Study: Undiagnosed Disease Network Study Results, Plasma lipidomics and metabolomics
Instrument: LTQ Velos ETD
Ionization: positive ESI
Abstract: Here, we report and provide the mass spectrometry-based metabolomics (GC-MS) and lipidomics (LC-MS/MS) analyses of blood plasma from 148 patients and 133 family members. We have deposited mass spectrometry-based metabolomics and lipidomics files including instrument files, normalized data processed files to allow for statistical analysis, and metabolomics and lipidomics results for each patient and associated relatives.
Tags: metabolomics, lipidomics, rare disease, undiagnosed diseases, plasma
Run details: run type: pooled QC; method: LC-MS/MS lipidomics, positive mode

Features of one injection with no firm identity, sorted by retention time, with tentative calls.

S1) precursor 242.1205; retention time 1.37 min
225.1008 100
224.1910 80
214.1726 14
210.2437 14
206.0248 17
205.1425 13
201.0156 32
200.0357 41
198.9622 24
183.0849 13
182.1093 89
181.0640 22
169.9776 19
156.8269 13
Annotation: Best ion formula, uncertain: C12H20NO2S+. This scan alone may not settle the call. Some main peaks are unassigned, so the spectrum may be mixed.

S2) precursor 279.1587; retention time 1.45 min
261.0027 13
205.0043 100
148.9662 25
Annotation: Ion formula C16H23O4+; adduct and structure open. This scan alone may not settle the call. Some main peaks are unassigned, so the spectrum may be mixed.

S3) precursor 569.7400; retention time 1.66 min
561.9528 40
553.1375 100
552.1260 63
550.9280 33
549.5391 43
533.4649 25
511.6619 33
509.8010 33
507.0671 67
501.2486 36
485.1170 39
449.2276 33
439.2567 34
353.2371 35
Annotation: Reads as inorganic or metal-containing ion. This scan alone may not settle the call. Confidence 0.78.

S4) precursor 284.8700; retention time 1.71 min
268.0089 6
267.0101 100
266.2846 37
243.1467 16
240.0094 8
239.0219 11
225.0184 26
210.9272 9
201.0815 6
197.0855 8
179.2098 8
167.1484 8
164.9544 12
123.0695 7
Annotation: Reads as inorganic or metal-containing ion. This scan alone may not settle the call. Confidence 0.78.

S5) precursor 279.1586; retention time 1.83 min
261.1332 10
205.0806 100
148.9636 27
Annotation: Best ion formula, uncertain: C16H23O4+. This scan alone may not settle the call. Some main peaks are unassigned, so the spectrum may be mixed.

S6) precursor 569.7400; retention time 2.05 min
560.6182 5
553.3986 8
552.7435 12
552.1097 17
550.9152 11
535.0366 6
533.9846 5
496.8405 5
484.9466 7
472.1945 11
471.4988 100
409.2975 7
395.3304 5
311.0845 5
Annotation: Reads as inorganic or metal-containing ion. This scan alone may not settle the call. Confidence 0.78.

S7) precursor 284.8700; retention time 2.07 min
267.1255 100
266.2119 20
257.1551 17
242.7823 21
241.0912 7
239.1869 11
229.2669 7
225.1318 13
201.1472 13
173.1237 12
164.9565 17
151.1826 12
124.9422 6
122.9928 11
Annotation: Reads as inorganic or metal-containing ion. This scan alone may not settle the call. Confidence 0.78.

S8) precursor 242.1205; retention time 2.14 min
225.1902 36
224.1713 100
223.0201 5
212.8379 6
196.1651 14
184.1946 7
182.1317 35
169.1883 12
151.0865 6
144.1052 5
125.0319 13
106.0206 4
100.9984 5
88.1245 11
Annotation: Best ion formula, uncertain: C12H20NO2S+. This scan alone may not settle the call. Some main peaks are unassigned, so the spectrum may be mixed.

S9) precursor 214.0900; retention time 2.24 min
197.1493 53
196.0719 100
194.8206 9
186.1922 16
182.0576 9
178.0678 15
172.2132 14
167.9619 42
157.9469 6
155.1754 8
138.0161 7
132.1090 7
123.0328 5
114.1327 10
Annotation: Best ion formula, uncertain: C10H16NO2S+. This scan alone may not settle the call. Some main peaks are unassigned, so the spectrum may be mixed.

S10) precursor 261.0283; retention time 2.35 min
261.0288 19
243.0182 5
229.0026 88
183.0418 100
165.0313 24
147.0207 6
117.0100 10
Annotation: Reads as metal adduct ion. Confidence 0.72.

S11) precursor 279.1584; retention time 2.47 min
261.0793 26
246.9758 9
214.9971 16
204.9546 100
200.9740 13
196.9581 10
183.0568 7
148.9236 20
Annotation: Ion formula C16H23O4+; adduct and structure open. This scan alone may not settle the call. Some main peaks are unassigned, so the spectrum may be mixed.

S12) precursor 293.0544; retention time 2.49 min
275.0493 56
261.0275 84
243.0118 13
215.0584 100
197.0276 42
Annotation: Reads as inorganic or metal-containing ion. This scan alone may not settle the call. Confidence 0.78.

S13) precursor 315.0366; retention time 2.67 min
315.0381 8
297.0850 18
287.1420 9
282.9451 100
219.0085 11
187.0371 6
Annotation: Reads as inorganic or metal-containing ion. This scan alone may not settle the call. Confidence 0.78.

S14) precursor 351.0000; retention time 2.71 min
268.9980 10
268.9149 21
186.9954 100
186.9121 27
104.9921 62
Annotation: Probably not a sample metabolite as such: salt cluster ion, C8H12O8Na5+. Confidence 0.97.

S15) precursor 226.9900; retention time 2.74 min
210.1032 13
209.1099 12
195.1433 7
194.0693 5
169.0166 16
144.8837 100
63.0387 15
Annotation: Reads as inorganic or metal-containing ion. This scan alone may not settle the call. Confidence 0.78.

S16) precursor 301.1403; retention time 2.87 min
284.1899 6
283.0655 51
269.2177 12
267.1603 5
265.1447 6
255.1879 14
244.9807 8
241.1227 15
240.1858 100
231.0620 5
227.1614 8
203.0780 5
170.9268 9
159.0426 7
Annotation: Best ion formula, uncertain: C16H22NaO4+. This scan alone may not settle the call.

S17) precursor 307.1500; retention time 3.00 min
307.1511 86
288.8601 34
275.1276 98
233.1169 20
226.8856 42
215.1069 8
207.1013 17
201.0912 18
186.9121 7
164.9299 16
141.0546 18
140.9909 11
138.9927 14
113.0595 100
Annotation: Fragments with one fitting formula: 141.0546 C7H9O3+, 113.0595 C6H9O2+.

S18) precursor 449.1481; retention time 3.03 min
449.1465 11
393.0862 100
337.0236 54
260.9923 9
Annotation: Candidate ion formulas, none certain: C20H25N4O6S+ (92% of fragment height). The first would be C20H24N4O6S as [M+H]+. Neutral losses: C4H8 to 393.0862.

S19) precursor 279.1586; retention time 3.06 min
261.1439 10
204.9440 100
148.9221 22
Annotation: Ion formula C16H23O4+; adduct and structure open. This scan alone may not settle the call. Some main peaks are unassigned, so the spectrum may be mixed.

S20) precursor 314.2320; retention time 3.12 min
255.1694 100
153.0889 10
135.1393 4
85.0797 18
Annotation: Ion formula C17H32NO4+; adduct and structure open. This scan alone may not settle the call. Some main peaks are unassigned, so the spectrum may be mixed.

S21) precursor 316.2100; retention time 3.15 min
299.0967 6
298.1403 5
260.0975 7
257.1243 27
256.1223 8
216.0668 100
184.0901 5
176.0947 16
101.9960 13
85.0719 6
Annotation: Best ion formula, uncertain: C16H30NO5+. This scan alone may not settle the call. Some main peaks are unassigned, so the spectrum may be mixed.

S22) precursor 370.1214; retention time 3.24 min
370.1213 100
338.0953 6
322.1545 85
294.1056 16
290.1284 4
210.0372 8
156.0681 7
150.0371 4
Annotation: Candidate ion formulas, none certain: C19H20N3O3S+ (96% of fragment height). The first would be C19H19N3O3S as [M+H]+.

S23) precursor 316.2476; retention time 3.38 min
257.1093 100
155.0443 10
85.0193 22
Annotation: Best ion formula, uncertain: C17H34NO4+. Some main peaks are unassigned, so the spectrum may be mixed.

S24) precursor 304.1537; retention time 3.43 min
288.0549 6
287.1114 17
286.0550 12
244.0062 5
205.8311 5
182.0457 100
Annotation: Best ion formula, uncertain: C17H22NO4+. This scan alone may not settle the call.

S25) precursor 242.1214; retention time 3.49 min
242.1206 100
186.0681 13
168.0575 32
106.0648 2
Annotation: Best ion formula, uncertain: C12H20NO2S+. This scan alone may not settle the call.

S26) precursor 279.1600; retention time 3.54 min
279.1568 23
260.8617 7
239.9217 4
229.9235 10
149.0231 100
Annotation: Ion C16H23O4+, likely [M+H]+ of C16H22O4; structure open. Likely class: Benzene and substituted derivatives. Confidence 0.92.
Possible structures for C16H22O4 [M+H]+ (probability): Dibutyl phthalate, CCCCOC(=O)c1ccccc1C(=O)OCCCC (0.30); Diisobutyl phthalate, CC(C)COC(=O)c1ccccc1C(=O)OCC(C)C (0.08); MEHP, CCCCC(CC)COC(=O)c1ccccc1C(=O)O (0.05); Octyl hydrogen phthalate, CCCCCCCCOC(=O)c1ccccc1C(=O)O (0.05); other (0.52)

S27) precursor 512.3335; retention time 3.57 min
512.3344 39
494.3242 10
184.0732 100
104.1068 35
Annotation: Tentatively the lipid LPC 16:0;O (C24H50NO8P, [M+H]+). Confidence 0.99.

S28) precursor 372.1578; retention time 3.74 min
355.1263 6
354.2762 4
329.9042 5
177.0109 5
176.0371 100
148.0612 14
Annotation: Best ion formula, uncertain: C16H26N3O5S+. Confidence 0.70.

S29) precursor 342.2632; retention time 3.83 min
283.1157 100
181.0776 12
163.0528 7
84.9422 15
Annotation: Best ion formula, uncertain: C19H36NO4+. This scan alone may not settle the call. Some main peaks are unassigned, so the spectrum may be mixed.
